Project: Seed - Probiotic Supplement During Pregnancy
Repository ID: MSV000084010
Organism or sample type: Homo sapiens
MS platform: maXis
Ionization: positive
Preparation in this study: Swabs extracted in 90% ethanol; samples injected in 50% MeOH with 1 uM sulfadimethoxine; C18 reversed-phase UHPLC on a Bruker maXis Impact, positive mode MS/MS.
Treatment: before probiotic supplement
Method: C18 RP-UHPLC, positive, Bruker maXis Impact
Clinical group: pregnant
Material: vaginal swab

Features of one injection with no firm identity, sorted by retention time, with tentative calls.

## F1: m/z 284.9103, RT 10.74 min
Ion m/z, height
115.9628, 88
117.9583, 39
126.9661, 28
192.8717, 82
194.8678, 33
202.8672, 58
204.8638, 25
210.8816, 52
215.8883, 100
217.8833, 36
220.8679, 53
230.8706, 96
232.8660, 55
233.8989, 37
Likely inorganic or metal-containing ion.

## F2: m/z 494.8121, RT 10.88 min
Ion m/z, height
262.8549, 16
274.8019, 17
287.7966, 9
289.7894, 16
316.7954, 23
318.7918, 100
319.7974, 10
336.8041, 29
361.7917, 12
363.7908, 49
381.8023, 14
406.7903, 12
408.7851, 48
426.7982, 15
Likely inorganic or metal-containing ion.

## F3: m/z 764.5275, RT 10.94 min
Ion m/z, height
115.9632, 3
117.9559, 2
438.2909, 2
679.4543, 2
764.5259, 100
Best ion formula, uncertain: C43H75NO8P+.
Annotated peaks: 438.2909 C21H45NO6P+

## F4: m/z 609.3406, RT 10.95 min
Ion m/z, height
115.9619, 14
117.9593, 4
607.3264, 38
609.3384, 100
Likely siloxane background ion. This scan alone may not settle the call.

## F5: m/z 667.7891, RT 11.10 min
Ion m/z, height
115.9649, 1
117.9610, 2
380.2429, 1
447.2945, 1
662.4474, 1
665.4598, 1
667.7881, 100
Likely inorganic or metal-containing ion. This scan alone may not settle the call.

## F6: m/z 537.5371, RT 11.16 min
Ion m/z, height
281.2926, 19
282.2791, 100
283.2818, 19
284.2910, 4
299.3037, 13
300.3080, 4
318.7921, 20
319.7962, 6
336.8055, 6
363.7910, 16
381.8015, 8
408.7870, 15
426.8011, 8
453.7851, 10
Tentatively N-[2-(hexadecanoylamino)ethyl]hexadecanamide, CCCCCCCCCCCCCCCC(=O)NCCNC(=O)CCCCCCCCCCCCCCC or a related isomer (C34H68N2O2, [M+H]+). Likely class: Fatty Acyls.
Annotated peaks: 281.2926 C18H37N2+; 282.2791 C18H36NO+; 284.2910 C18H38NO+; 299.3037 C18H39N2O+
Possible structures for C34H68N2O2 [M+H]+ (probability): N-[2-(hexadecanoylamino)ethyl]hexadecanamide, CCCCCCCCCCCCCCCC(=O)NCCNC(=O)CCCCCCCCCCCCCCC: 0.65; not listed: 0.35

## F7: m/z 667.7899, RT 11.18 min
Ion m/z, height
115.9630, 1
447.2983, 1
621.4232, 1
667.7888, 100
Likely inorganic or metal-containing ion. This scan alone may not settle the call.

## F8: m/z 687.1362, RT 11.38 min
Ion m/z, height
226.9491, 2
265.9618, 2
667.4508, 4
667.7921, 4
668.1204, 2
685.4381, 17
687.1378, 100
Likely inorganic or metal-containing ion. This scan alone may not settle the call.

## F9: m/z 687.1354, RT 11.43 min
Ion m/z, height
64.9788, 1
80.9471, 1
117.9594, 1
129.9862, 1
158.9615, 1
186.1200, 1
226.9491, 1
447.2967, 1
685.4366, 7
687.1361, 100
Likely inorganic or metal-containing ion. This scan alone may not settle the call.

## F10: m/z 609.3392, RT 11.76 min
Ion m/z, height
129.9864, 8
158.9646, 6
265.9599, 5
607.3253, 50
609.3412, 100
Best ion formula, uncertain: C34H50NaO8+. This scan alone may not settle the call.

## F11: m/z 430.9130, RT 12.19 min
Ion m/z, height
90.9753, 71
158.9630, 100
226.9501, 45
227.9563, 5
Likely inorganic or metal-containing ion.

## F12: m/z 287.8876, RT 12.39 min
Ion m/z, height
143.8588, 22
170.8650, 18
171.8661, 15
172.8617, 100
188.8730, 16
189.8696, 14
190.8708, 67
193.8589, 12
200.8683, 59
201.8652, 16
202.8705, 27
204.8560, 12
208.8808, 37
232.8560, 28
Likely inorganic or metal-containing ion.

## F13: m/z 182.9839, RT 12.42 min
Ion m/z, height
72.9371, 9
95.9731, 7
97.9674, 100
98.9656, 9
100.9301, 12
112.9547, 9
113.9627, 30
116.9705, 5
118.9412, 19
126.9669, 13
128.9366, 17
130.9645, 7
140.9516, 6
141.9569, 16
Likely inorganic or metal-containing ion.
